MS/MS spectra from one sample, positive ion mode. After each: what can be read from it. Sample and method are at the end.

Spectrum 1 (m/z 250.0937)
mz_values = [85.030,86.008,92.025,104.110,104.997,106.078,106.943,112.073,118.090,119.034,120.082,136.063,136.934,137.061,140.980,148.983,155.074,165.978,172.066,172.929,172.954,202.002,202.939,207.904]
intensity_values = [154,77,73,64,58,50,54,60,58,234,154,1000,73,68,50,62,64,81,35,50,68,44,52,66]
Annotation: Best ion formula, uncertain: C10H12N5O3+. (p = 0.61). Elutes at 45 s.

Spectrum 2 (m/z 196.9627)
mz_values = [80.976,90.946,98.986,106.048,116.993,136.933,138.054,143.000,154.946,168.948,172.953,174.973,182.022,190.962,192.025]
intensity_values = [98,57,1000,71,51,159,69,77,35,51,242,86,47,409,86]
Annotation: Likely inorganic or metal-containing ion. (p = 0.80). Elutes at 47 s.

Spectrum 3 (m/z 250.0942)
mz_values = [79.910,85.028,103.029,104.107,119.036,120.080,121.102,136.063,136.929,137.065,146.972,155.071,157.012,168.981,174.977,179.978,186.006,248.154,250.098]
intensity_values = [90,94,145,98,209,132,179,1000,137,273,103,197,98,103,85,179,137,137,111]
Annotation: C10H12N5O3+; most likely C10H11N5O3 as [M+H]+. No structure assigned. A better scan would help confirm this. (p = 0.78). Elutes at 47 s.

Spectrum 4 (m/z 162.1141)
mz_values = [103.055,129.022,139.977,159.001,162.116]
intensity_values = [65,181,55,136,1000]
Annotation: Best ion formula, uncertain: C7H16NO3+. A better scan would help confirm this. Elutes at 48 s.

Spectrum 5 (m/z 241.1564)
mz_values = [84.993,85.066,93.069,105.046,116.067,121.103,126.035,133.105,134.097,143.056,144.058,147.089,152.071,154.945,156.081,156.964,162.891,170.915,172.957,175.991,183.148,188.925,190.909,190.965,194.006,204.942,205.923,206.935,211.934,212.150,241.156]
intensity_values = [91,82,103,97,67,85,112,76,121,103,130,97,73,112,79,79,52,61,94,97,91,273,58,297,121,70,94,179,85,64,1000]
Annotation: Best ion formula, uncertain: C12H21N2O3+. A better scan would help confirm this. Elutes at 48 s.

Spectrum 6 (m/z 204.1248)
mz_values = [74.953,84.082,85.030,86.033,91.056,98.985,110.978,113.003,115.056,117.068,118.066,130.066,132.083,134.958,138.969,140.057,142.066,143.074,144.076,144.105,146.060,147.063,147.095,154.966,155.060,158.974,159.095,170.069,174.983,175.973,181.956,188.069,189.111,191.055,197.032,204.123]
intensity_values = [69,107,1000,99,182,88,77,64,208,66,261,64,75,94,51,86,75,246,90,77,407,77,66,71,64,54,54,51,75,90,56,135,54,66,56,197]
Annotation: Best ion formula, uncertain: C9H18NO4+. (p = 0.66). Elutes at 49 s.
Structure candidates for C9H18NO4 [M]+, most likely first: 0.30 Acetylcarnitine, CC(=O)OC(CC(=O)O)C[N+](C)(C)C | 0.70 none of these

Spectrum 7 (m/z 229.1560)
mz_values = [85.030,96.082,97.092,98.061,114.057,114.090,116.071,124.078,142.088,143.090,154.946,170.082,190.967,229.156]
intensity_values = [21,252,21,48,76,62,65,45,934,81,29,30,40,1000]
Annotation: Tentatively Tmap, CC(C(=O)N1CCCC1C(=O)[O-])[N+](C)(C)C (C11H21N2O3, [M]+). (p = 0.69). Elutes at 52 s.
Structure candidates, most likely first: 0.69 Tmap, CC(C(=O)N1CCCC1C(=O)[O-])[N+](C)(C)C as [M]+ | 0.03 C[N+](C)(C)CCC(=O)N1CCCC1C(=O)O as [M]+ (in silico) | 0.28 none of these

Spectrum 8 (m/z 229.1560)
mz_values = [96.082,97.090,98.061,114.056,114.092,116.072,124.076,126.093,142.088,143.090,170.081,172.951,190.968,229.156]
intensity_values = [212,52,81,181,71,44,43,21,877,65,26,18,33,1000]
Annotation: Tentatively Tmap, CC(C(=O)N1CCCC1C(=O)[O-])[N+](C)(C)C (C11H21N2O3, [M]+). (p = 0.68). Elutes at 53 s.
Structure candidates, most likely first: 0.68 Tmap, CC(C(=O)N1CCCC1C(=O)[O-])[N+](C)(C)C as [M]+ | 0.03 C[N+](C)(C)CCC(=O)N1CCCC1C(=O)O as [M]+ (in silico) | 0.29 none of these

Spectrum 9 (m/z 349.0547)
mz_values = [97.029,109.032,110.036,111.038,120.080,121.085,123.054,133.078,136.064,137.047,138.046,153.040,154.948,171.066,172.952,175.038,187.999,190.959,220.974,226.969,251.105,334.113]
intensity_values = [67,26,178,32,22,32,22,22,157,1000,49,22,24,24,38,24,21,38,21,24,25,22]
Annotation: Tentatively Inosine-5'-monophosphate, O=c1nc[nH]c2c1ncn2C1OC(COP(=O)(O)O)C(O)C1O (C10H13N4O8P, [M+H]+). Likely class: Purine nucleotides. (p = 0.64). Elutes at 56 s.
Structure candidates for C10H13N4O8P [M+H]+, most likely first: 0.64 Inosine-5'-monophosphate, O=c1nc[nH]c2c1ncn2C1OC(COP(=O)(O)O)C(O)C1O | 0.36 none of these

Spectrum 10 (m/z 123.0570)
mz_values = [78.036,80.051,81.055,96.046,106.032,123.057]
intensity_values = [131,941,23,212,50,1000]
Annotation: Losses from the precursor: HCN to 96.046, HNCO to 80.051, CH3NO to 78.036. Fragments with one fitting formula: 80.051 C5H6N+. Elutes at 56 s.

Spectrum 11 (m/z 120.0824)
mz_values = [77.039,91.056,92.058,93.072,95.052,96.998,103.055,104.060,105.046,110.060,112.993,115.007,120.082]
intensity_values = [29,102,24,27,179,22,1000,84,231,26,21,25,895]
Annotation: Ion formula C8H10N+; adduct and structure open. A better scan would help confirm this. (p = 0.98). Elutes at 57 s.

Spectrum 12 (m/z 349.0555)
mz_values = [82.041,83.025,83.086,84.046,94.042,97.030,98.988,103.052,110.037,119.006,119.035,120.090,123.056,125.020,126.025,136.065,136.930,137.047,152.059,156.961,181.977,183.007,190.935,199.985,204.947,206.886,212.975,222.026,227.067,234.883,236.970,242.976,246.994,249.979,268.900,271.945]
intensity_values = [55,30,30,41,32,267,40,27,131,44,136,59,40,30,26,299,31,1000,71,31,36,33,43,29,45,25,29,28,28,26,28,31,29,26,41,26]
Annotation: Tentatively Inosine-5'-monophosphate, O=c1nc[nH]c2c1ncn2C1OC(COP(=O)(O)O)C(O)C1O (C10H13N4O8P, [M+H]+). (p = 0.66). Elutes at 57 s.
Structure candidates for C10H13N4O8P [M+H]+, most likely first: 0.66 Inosine-5'-monophosphate, O=c1nc[nH]c2c1ncn2C1OC(COP(=O)(O)O)C(O)C1O | 0.05 Inosine 2'-phosphate, O=c1nc[nH]c2c1ncn2C1OC(CO)C(O)C1OP(=O)(O)O | 0.03 inosine 3'-monophosphate, O=P(O)(O)OC1C(CO)OC(n2cnc3c(O)ncnc32)C1O | 0.26 none of these

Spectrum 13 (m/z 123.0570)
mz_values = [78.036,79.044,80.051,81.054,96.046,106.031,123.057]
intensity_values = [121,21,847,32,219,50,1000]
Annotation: Losses from the precursor: HCN to 96.046, HNCO to 80.051, CH3NO to 78.036. Fragments with one fitting formula: 80.051 C5H6N+. Elutes at 58 s.

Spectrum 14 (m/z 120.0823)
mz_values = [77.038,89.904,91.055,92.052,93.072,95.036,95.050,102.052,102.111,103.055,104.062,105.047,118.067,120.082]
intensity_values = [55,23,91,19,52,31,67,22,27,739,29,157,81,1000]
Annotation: Ion formula C8H10N+; adduct and structure open. A better scan would help confirm this. (p = 0.98). Elutes at 59 s.

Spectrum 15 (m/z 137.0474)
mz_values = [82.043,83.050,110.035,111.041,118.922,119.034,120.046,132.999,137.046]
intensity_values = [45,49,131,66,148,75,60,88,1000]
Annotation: Ion formula C5H5N4O+; adduct and structure open. A better scan would help confirm this. Elutes at 67 s.

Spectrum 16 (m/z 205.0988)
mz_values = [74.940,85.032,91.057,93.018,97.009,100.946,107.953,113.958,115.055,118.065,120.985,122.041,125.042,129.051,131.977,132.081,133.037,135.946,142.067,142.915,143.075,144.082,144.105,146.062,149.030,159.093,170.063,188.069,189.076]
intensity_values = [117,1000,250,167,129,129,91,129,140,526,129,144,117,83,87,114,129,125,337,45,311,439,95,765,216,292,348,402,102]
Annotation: Losses from the precursor: H2O + NH3 to 170.063. C11H13N2O2+; most likely C11H12N2O2 as [M+H]+. No structure assigned. Likely class: Indoles and derivatives. (p = 0.90). Elutes at 80 s.
Structure candidates for C11H12N2O2 [M+H]+, most likely first: 0.26 Tryptophan, NC(Cc1c[nH]c2ccccc12)C(=O)O | 0.74 none of these

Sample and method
Sample origin: Mus musculus
Acquired on: maXis
Preparation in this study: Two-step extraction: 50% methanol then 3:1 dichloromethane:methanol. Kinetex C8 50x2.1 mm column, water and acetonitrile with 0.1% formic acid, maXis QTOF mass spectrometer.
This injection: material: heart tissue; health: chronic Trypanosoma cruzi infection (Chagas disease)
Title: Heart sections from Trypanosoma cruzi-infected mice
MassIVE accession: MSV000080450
